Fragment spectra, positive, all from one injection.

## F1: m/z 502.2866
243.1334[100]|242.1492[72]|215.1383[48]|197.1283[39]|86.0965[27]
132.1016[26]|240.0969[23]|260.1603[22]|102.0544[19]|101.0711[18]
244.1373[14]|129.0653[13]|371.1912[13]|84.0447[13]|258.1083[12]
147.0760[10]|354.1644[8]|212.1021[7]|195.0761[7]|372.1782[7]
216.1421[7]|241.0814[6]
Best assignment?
Composition C22H40N5O8+; not identified further. This scan alone may not settle the call. Estimated probability 0.91. It comes off at 3.3 min.
Peak formulas, by exact mass: m/z 84.0447 C4H6NO+; m/z 86.0965 C5H12N+; m/z 101.0711 C4H9N2O+; m/z 102.0544 C4H8NO2+; m/z 129.0653 C5H9N2O2+; m/z 132.1016 C6H14NO2+; m/z 147.0760 C5H11N2O3+; m/z 195.0761 C9H11N2O3+; m/z 197.1283 C10H17N2O2+; m/z 212.1021 C9H14N3O3+; m/z 215.1383 C10H19N2O3+; m/z 240.0969 C10H14N3O4+; m/z 241.0814 C10H13N2O5+; m/z 242.1492 C11H20N3O3+; m/z 243.1334 C11H19N2O4+; m/z 258.1083 C10H16N3O5+; m/z 260.1603 C11H22N3O4+; m/z 354.1644 C16H24N3O6+; m/z 371.1912 C16H27N4O6+

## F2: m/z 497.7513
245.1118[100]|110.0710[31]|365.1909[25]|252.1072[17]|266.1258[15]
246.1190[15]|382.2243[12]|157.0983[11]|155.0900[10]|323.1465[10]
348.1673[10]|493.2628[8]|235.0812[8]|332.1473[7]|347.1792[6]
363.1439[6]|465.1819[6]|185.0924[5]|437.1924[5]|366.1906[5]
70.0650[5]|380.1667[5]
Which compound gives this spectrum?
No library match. No confident formula. By mass alone: 110.0710 C5H8N3+, 70.0650 C4H8N+. It comes off at 2.8 min.

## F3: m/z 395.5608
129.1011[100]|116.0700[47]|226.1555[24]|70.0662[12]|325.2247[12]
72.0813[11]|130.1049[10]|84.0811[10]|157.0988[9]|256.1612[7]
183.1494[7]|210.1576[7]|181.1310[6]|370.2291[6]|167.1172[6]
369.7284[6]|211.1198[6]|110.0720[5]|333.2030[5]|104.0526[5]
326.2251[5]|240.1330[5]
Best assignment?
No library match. No confident formula. By mass alone: 116.0700 C5H10NO2+, 84.0811 C5H10N+, 72.0813 C4H10N+. It comes off at 3.5 min.

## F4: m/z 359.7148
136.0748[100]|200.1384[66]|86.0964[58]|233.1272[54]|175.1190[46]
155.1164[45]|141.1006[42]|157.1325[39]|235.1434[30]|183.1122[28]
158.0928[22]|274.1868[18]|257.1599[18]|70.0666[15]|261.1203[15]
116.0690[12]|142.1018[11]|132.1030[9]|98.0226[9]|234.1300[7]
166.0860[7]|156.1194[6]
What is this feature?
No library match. No confident formula. By mass alone: 86.0964 C5H12N+. It comes off at 3.4 min.

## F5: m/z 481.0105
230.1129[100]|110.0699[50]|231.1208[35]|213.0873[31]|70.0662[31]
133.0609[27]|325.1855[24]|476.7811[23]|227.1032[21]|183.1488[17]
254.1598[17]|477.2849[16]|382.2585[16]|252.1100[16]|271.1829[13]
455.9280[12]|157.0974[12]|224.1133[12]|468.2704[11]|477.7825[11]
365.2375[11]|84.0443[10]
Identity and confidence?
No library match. No confident formula. By mass alone: 84.0443 C4H6NO+. It comes off at 3.2 min.

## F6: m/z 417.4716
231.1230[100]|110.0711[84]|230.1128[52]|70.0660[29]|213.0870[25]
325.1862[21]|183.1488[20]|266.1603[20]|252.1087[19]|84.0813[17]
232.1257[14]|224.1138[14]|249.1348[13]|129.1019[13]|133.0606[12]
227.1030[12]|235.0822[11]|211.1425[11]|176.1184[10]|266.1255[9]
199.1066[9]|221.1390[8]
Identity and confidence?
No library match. No confident formula. By mass alone: 84.0813 C5H10N+, 70.0660 C4H8N+. It comes off at 3.1 min.

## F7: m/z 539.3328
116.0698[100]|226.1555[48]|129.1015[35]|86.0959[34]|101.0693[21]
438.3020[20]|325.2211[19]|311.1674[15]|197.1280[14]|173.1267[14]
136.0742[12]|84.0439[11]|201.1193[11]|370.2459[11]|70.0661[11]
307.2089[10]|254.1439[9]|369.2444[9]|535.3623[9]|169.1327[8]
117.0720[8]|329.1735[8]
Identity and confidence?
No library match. No confident formula. By mass alone: 116.0698 C5H10NO2+, 86.0959 C5H12N+, 84.0439 C4H6NO+, 70.0661 C4H8N+. It comes off at 4.0 min.

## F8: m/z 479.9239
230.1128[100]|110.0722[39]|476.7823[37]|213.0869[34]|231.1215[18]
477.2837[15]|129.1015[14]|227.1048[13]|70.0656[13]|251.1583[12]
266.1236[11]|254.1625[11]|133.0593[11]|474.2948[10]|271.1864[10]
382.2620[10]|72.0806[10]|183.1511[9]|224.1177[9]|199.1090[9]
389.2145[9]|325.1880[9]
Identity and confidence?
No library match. No confident formula. By mass alone: 72.0806 C4H10N+, 70.0656 C4H8N+. It comes off at 3.1 min.

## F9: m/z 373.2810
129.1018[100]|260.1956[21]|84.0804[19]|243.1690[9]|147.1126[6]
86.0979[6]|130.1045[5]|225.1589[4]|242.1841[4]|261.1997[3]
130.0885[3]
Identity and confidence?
[M+H]+ of C18H36N4O4; a weak lead is Lys-Ile-Leu, CCC(C)C(NC(=O)C(N)CCCCN)C(=O)NC(CC(C)C)C(=O)O or something close to it. Estimated probability 0.52. It comes off at 3.1 min.
Peak formulas, by exact mass: m/z 84.0804 C5H10N+; m/z 129.1018 C6H13N2O+; m/z 147.1126 C6H15N2O2+; m/z 225.1589 C12H21N2O2+; m/z 243.1690 C12H23N2O3+; m/z 260.1956 C12H26N3O3+

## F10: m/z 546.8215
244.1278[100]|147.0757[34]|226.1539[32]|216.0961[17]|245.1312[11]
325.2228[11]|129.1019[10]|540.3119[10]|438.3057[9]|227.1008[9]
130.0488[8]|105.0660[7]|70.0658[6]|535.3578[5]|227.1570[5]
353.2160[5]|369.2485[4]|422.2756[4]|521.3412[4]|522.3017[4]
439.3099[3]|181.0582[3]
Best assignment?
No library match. No confident formula. By mass alone: 147.0757 C5H11N2O3+, 70.0658 C4H8N+. It comes off at 3.6 min.

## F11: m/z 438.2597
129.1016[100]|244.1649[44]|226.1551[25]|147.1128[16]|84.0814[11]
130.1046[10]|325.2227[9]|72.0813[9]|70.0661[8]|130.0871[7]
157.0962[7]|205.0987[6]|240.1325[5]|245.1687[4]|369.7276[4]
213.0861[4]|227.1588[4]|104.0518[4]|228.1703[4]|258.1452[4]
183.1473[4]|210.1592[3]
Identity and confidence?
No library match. Formula candidates: C22H36N3O6+ (score 0.12, explains 79%). By mass alone: 147.1128 C6H15N2O2+, 130.0871 C6H12NO2+, 84.0814 C5H10N+, 72.0813 C4H10N+, 70.0661 C4H8N+. It comes off at 3.2 min.

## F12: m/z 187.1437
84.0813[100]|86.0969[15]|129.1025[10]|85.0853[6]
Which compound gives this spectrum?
Ion C9H19N2O2+, likely [M+H]+ of C9H18N2O2; structure open. Estimated probability 0.79. It comes off at 3.1 min.
Peak formulas, by exact mass: m/z 84.0813 C5H10N+; m/z 86.0969 C5H12N+; m/z 129.1025 C6H13N2O+ (loss of C3H6O)

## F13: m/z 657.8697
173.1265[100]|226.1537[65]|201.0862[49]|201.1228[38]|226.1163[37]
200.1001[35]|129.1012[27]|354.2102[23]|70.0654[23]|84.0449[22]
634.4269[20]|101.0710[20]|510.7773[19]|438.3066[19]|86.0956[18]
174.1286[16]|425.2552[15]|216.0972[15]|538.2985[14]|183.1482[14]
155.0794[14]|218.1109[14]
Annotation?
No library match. No confident formula. By mass alone: 101.0710 C4H9N2O+, 86.0956 C5H12N+, 84.0449 C4H6NO+, 70.0654 C4H8N+. It comes off at 3.8 min.

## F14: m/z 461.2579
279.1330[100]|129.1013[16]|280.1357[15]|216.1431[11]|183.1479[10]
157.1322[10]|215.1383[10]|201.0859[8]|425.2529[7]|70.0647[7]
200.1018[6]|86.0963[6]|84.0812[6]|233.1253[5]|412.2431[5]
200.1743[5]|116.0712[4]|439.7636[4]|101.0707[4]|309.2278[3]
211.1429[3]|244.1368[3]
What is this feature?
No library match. No confident formula. By mass alone: 86.0963 C5H12N+, 84.0812 C5H10N+, 70.0647 C4H8N+. It comes off at 3.4 min.

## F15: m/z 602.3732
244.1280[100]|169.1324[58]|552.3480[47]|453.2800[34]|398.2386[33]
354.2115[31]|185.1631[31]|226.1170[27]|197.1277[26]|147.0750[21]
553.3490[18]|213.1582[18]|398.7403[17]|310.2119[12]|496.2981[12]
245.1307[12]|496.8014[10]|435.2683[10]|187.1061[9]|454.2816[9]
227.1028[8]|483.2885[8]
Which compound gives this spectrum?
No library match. No confident formula. It comes off at 3.8 min.

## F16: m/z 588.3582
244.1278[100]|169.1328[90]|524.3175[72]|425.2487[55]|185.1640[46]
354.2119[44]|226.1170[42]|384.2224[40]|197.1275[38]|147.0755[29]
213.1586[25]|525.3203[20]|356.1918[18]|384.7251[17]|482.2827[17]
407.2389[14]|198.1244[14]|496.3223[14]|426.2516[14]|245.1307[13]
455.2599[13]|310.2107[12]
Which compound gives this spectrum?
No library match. No confident formula. By mass alone: 147.0755 C5H11N2O3+. It comes off at 3.6 min.

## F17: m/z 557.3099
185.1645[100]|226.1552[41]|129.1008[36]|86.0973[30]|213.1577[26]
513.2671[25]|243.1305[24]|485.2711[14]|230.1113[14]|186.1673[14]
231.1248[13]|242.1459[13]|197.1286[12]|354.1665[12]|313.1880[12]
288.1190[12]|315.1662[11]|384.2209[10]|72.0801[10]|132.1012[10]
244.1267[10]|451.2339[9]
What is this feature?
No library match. No confident formula. By mass alone: 86.0973 C5H12N+, 72.0801 C4H10N+. It comes off at 3.4 min.

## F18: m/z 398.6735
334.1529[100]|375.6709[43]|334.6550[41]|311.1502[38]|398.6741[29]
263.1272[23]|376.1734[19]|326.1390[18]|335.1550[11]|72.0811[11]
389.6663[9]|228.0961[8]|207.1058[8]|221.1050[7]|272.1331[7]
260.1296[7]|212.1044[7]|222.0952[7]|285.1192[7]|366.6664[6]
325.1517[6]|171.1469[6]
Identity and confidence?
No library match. No confident formula. By mass alone: 72.0811 C4H10N+. It comes off at 3.9 min.

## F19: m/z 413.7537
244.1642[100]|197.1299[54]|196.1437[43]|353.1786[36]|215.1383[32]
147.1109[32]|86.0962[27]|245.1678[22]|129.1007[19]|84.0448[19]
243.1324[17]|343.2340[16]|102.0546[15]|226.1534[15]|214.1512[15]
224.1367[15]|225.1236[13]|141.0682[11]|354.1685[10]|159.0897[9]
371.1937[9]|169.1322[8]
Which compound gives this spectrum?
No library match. No confident formula. By mass alone: 102.0546 C4H8NO2+, 86.0962 C5H12N+, 84.0448 C4H6NO+. It comes off at 3.5 min.

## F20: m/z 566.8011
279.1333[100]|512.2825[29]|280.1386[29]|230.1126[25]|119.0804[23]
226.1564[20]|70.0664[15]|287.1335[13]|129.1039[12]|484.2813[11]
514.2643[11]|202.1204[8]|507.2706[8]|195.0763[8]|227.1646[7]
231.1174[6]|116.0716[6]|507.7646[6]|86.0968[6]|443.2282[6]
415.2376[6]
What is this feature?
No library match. No confident formula. By mass alone: 116.0716 C5H10NO2+, 86.0968 C5H12N+. It comes off at 3.4 min.

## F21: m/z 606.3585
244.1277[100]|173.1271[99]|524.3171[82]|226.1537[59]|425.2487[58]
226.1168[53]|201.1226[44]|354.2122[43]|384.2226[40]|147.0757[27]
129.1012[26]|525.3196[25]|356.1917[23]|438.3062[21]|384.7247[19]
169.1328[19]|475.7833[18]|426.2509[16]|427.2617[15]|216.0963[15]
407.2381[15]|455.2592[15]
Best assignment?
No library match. No confident formula. By mass alone: 147.0757 C5H11N2O3+. It comes off at 3.7 min.

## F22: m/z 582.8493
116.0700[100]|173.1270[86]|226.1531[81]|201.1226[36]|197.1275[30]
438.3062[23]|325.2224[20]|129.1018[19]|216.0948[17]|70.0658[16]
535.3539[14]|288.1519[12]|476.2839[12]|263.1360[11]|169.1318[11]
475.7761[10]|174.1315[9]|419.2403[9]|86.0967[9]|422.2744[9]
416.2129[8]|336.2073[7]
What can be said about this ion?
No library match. No confident formula. By mass alone: 116.0700 C5H10NO2+, 86.0967 C5H12N+, 70.0658 C4H8N+. It comes off at 4.0 min.

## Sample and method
Source given for the study: food metagenome
Acquired on: maXis
Sample metadata: method: C18 reverse phase UHPLC, ESI positive, Bruker maXis impact HD; extract: ethanol-water (19:1); setting: solid material, frozen; material: Cheese_sheep_hard
Study: GFOP - Food - Beverage - Data set 1
Keywords: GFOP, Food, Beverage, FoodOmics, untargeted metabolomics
